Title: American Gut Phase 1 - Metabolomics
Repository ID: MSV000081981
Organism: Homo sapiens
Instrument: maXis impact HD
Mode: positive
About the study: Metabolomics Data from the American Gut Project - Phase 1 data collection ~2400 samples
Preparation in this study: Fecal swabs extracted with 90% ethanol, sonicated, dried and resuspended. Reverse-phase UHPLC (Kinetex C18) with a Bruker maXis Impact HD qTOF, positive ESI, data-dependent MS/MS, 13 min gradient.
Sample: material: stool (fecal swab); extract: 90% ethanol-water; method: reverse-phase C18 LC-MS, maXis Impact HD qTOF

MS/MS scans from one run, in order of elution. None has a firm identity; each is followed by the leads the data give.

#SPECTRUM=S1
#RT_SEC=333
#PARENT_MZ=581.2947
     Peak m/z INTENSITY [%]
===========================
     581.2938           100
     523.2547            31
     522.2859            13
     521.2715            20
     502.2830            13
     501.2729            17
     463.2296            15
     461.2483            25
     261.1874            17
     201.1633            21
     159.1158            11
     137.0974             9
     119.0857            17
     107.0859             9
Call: Ion formula probably C28H46NaO11+. This scan alone may not settle the call.

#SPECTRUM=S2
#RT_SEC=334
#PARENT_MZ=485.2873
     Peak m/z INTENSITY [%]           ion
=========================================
     483.2584             4
     482.3228             8
     450.2696             4
     449.2737             8
     442.1966             5
     419.1825             7
     393.2439             7
     314.2794            21
     313.2743           100   C19H37O3+
     291.1974             4
     247.0566             5   C6H16O8P+
     184.0753            13
     173.0172             4
     155.0086            11
Call: Probably LPG 16:0, C22H45O9P, as [M+H]+. (p = 0.80)

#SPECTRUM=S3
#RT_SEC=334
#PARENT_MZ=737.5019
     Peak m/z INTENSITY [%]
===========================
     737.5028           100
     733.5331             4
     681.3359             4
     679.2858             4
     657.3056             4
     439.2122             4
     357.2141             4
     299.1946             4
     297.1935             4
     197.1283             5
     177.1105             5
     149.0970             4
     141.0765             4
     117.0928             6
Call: Ion formula probably C36H74NaO13+. Another ion of the same compound would help confirm this.

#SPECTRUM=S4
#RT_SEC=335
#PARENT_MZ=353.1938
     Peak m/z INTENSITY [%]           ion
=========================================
     353.1937           100 C17H30NaO6+ (precursor)
     351.2168             9
     351.1747             1
     335.2797             1
     332.2063             1
     331.1816             1
     313.1817             1
     294.1833             2  C17H26O4+•
     293.1722            13 C15H26NaO4+ (C2H4O2 lost)
     233.1496             3 C13H22NaO2+
     217.1786             1   C12H25O3+
     151.1487             2     C11H19+
      95.0862             3      C7H11+
      81.0692             1       C6H9+
Call: Ion formula probably C17H30NaO6+. (p = 0.83)

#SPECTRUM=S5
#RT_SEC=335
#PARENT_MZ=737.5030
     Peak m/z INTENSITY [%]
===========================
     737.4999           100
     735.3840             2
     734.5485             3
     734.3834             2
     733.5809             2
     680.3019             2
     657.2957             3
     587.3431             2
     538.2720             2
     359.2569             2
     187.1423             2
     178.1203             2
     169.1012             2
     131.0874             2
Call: Ion formula probably C36H74NaO13+. Another ion of the same compound would help confirm this.

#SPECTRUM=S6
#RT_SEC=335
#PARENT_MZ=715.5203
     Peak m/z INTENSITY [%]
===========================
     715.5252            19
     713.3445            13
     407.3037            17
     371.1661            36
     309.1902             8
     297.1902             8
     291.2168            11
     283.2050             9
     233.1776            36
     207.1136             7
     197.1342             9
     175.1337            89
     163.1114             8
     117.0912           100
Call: Likely PPG (12), CC(O)COC(C)COC(C)COC(C)COC(C)COC(C)COC(C)COC(C)COC(C)COC(C)COC(C)COC(C)CO (C36H74O13, [M+H]+).

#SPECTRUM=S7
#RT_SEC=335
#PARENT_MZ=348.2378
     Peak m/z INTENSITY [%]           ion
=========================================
     331.2667            11
     272.1935            10
     271.1881            57
     211.1715            53
     199.1723            61
     191.1792            23     C14H23+
     190.1732             8
     152.1533            10
     151.1483           100     C11H19+
     135.1174             9     C10H15+
     134.8757             9
     109.1032            25
      95.0854            97      C7H11+
      81.0695            36       C6H9+
Call: Ion C17H34NO6+, likely [M+NH4]+ of C17H30O6; structure open. This scan alone may not settle the call. (p = 0.91).
Chance of each structure for C17H30O6 [M+NH4]+: (3,7-diacetyloxy-2,8-dimethylnonan-5-yl) acetate, CC(=O)OC(CC(OC(C)=O)C(C)C)CC(OC(C)=O)C(C)C, p=0.10; 2,2-bis(acetyloxymethyl)nonyl acetate, CCCCCCCC(COC(C)=O)(COC(C)=O)COC(C)=O, p=0.04; other, p=0.86

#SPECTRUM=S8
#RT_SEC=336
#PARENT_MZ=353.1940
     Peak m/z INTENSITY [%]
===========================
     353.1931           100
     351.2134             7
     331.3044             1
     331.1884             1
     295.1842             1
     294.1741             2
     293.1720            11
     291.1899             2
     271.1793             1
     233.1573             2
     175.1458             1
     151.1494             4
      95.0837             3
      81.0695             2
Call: Composition C17H30NaO6+; not identified further. This scan alone may not settle the call.
